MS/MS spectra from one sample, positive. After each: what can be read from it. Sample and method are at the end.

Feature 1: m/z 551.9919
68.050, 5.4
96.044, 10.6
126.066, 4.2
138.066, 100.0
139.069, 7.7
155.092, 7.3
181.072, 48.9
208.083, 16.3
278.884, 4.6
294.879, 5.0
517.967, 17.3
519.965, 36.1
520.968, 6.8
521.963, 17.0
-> Neutral losses: CH4O to 519.965. By mass alone: 68.050 C4H6N+. Formula: undetermined. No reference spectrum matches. Elutes at 5.8 min.

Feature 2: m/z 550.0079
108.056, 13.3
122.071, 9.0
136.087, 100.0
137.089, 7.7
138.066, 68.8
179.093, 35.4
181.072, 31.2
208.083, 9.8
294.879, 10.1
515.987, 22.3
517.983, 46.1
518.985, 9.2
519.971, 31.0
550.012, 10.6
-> Neutral losses: CH4O to 517.983. Formula: undetermined. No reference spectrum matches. Elutes at 5.9 min.

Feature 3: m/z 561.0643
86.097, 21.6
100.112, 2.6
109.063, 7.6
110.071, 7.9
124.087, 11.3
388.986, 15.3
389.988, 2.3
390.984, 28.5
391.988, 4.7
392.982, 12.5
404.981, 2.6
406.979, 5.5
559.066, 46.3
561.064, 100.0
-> By mass alone: 100.112 C6H14N+, 86.097 C5H12N+. Commonly read as 86.097 (leucine or isoleucine immonium), though other structures fit. Formula: undetermined. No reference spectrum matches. Elutes at 5.0 min.

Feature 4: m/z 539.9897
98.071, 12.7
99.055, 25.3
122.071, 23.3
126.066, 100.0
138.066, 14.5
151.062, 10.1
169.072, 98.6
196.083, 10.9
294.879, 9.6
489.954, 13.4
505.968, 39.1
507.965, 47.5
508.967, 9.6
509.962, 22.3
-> Neutral losses: CH4O to 507.965. By mass alone: 99.055 C4H7N2O+. Formula: undetermined. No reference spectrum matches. Elutes at 5.6 min.

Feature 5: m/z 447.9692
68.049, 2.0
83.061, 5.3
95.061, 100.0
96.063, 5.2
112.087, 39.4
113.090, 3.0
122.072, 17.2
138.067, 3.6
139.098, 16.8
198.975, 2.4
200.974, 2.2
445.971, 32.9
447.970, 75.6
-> By mass alone: 95.061 C5H7N2+, 83.061 C4H7N2+. Formula: undetermined. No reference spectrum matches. Elutes at 5.7 min.

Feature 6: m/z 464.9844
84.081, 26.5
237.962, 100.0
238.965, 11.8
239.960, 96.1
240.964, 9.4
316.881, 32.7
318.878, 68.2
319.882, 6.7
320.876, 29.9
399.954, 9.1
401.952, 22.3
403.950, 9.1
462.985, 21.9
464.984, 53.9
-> Likely inorganic or metal-containing ion. Elutes at 6.4 min.

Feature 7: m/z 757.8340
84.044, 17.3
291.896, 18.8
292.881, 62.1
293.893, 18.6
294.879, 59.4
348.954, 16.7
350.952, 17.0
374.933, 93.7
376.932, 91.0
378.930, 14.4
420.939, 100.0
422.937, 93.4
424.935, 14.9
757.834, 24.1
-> By mass alone: 84.044 C4H6NO+. Commonly read as 84.044 (glutamate or glutamine fragment), though other structures fit. Formula: undetermined. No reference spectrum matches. Elutes at 6.9 min.

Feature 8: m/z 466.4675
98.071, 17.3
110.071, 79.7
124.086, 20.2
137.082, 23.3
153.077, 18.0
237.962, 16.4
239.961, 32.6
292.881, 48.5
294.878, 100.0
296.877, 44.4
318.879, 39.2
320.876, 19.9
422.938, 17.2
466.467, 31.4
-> Formula: undetermined. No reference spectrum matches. Elutes at 6.4 min.

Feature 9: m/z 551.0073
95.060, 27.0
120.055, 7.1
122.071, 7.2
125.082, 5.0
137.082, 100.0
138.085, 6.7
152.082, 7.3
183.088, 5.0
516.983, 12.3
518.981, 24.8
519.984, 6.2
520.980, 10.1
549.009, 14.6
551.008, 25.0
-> Neutral losses: CH4O to 518.981. By mass alone: 95.060 C5H7N2+. Formula: undetermined. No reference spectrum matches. Elutes at 5.5 min.

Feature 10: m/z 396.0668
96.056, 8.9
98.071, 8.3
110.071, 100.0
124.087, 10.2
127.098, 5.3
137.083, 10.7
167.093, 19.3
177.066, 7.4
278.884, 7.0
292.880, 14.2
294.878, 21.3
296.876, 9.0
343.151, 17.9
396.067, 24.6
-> Likely formula C15H18BrN5O3 ([M+H]+, ion C15H19BrN5O3+). This scan alone may not settle the call. Elutes at 6.0 min.
Peaks:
  m/z 96.056 C4H6N3+
  m/z 98.071 C4H8N3+
  m/z 110.071 C5H8N3+
  m/z 124.087 C6H10N3+
  m/z 127.098 C5H11N4+
  m/z 137.083 C6H9N4+
  m/z 167.093 C7H11N4O+
  m/z 177.066 C9H9N2O2+
  m/z 396.067 C15H19BrN5O3+ precursor

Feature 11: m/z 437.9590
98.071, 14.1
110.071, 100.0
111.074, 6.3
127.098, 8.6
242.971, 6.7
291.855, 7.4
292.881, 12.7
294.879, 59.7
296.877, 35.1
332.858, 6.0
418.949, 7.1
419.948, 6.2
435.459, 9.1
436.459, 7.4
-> Likely inorganic or metal-containing ion. Elutes at 6.2 min.

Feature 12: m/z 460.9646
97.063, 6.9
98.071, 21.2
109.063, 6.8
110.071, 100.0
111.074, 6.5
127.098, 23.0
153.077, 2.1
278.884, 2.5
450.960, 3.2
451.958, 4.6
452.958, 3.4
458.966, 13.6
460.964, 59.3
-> Likely inorganic or metal-containing ion. This scan alone may not settle the call. Elutes at 6.7 min.

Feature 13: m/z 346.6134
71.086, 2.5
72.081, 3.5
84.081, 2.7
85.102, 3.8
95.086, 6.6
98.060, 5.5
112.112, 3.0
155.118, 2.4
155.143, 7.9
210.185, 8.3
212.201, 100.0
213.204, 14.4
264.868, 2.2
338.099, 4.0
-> By mass alone: 95.086 C7H11+. Formula: undetermined. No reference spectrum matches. Elutes at 6.8 min.

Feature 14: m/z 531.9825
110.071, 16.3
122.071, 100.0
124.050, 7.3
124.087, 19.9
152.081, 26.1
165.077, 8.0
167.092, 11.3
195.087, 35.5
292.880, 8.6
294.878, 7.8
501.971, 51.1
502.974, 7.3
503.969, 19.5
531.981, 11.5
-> Likely formula C17H19Br2N5O5 ([M+H]+, ion C17H20Br2N5O5+). Elutes at 5.6 min.
Peaks:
  m/z 110.071 C5H8N3+
  m/z 122.071 C6H8N3+
  m/z 124.050 C5H6N3O+
  m/z 124.087 C6H10N3+
  m/z 152.081 C7H10N3O+
  m/z 165.077 C7H9N4O+
  m/z 167.092 C7H11N4O+
  m/z 195.087 C8H11N4O2+
  m/z 292.880 C8H7Br2O2+
  m/z 501.971 C16H18Br2N5O4+ loss of CH2O
  m/z 531.981 C17H20Br2N5O5+ precursor
Candidates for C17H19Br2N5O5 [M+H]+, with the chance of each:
  11% COC1=C(Br)C(O)C2(C=C1Br)CC(C(=O)NCCc1c[nH]c(NC(C)=O)n1)=NO2 (in silico)
  89% not listed

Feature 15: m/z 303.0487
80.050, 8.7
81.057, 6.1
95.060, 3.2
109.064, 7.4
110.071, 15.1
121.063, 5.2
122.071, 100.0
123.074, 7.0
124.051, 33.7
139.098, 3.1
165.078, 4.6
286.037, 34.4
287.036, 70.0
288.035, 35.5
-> Best ion formula, uncertain: C13H17BrN2Na+. Another ion of the same compound would help confirm this. Some main peaks are unassigned, so the spectrum may be mixed. Elutes at 5.1 min.

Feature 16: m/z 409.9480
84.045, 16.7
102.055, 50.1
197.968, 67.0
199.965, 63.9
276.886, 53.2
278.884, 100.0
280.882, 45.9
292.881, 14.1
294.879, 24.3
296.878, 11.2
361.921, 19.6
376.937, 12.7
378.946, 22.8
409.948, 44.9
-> Likely inorganic or metal-containing ion. Elutes at 6.2 min.

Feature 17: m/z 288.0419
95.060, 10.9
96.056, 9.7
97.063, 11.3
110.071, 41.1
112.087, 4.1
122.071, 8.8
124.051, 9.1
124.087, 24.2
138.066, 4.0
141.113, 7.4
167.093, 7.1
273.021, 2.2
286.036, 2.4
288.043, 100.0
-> Ranked ion formulas (unconfirmed): C13H10N3O3S+, score 0.09. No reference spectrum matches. Elutes at 5.1 min.

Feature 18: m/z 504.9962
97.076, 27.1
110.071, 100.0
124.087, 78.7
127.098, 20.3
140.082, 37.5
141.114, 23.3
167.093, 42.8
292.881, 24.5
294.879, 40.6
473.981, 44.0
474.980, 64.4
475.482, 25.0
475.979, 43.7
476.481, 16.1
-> By mass alone: 97.076 C5H9N2+. Formula: undetermined. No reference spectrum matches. Elutes at 6.2 min.

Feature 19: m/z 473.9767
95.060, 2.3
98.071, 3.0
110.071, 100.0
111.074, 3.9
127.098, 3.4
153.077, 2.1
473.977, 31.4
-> Best ion formula, uncertain: C15H18Br2N5O3+. Elutes at 6.5 min.
Peaks:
  m/z 110.071 C5H8N3+
  m/z 473.977 C15H18Br2N5O3+ precursor

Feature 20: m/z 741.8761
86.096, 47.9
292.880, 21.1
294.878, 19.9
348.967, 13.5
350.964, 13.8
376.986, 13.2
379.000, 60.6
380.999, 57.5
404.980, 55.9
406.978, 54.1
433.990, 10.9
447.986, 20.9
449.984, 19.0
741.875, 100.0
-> By mass alone: 86.096 C5H12N+. Commonly read as 86.096 (leucine or isoleucine immonium), though other structures fit. Formula: undetermined. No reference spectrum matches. Elutes at 7.1 min.

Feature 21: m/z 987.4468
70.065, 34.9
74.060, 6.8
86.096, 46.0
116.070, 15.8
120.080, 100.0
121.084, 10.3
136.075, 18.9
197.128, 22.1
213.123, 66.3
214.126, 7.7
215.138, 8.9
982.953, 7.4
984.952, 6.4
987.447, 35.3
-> By mass alone: 120.080 C8H10N+, 116.070 C5H10NO2+, 86.096 C5H12N+, 74.060 C3H8NO+, 70.065 C4H8N+. Commonly read as 120.080 (phenylalanine immonium), 86.096 (leucine or isoleucine immonium), 70.065 (proline immonium), though other structures fit. Formula: undetermined. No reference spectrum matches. Elutes at 6.5 min.

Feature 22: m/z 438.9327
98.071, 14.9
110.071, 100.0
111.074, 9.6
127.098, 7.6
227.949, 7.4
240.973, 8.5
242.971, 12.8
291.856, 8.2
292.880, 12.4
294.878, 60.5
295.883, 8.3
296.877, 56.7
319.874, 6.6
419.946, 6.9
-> Likely inorganic or metal-containing ion. Elutes at 6.3 min.

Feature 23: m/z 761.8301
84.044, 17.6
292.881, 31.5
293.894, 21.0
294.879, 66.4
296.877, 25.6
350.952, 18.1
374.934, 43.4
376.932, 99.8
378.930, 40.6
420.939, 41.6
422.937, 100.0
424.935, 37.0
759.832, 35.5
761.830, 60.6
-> By mass alone: 84.044 C4H6NO+. Commonly read as 84.044 (glutamate or glutamine fragment), though other structures fit. Formula: undetermined. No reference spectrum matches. Elutes at 6.8 min.

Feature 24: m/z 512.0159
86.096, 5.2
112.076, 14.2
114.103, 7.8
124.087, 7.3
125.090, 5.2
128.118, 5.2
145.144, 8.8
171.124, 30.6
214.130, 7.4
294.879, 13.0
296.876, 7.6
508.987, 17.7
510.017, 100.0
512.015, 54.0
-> By mass alone: 145.144 C6H17N4+, 86.096 C5H12N+. Formula: undetermined. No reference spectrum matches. Elutes at 5.9 min.

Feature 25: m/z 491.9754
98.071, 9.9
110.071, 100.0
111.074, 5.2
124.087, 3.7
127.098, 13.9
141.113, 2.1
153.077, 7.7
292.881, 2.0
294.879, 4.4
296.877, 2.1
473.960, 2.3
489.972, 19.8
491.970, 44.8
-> Best ion formula, uncertain: C15H18Br2N5O4+. What was isolated is the M+2 isotope of that ion. Elutes at 6.6 min.

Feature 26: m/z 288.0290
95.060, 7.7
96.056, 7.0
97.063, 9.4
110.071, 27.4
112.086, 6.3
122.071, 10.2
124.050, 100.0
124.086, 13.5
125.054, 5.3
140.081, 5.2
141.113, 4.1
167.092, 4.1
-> By mass alone: 95.060 C5H7N2+. Ranked ion formulas (unconfirmed): C11H12Cl2N3O2+, score 0.41; C9H10N3O6S+, score 0.21. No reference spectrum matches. Elutes at 5.2 min.

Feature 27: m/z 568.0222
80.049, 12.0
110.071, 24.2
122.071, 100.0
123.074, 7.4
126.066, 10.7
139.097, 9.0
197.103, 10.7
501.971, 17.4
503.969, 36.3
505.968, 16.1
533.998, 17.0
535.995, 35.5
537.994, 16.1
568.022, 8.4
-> Neutral losses: CH4O to 535.995. By mass alone: 80.049 C5H6N+. Formula: undetermined. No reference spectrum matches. Elutes at 6.0 min.

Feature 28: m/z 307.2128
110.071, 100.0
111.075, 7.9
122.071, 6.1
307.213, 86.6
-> Best ion formula, uncertain: C16H27N4O2+. Elutes at 5.5 min.
Peaks:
  m/z 110.071 C5H8N3+
  m/z 122.071 C6H8N3+
  m/z 307.213 C16H27N4O2+ precursor

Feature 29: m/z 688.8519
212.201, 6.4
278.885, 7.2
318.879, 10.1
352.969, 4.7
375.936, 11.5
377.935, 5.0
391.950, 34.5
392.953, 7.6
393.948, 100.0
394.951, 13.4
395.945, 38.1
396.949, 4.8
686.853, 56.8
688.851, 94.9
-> Likely inorganic or metal-containing ion. Elutes at 7.0 min.

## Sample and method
Sample origin: Pseudoceratina (sponge)
Study design: Marine sponges of many genera from several tropical locations were profiled by LC-MS/MS to study bromotyrosine alkaloids and their link to the microbiome. The design is observational, comparing sponge genera, with technical replicate injections per specimen.
Sample: material: frozen sponge tissue; extract: dichloromethane-methanol (1:1); method: C18 reversed phase, positive ESI, Bruker ImpactII Qq-TOF; setting: Solomon Islands
Project: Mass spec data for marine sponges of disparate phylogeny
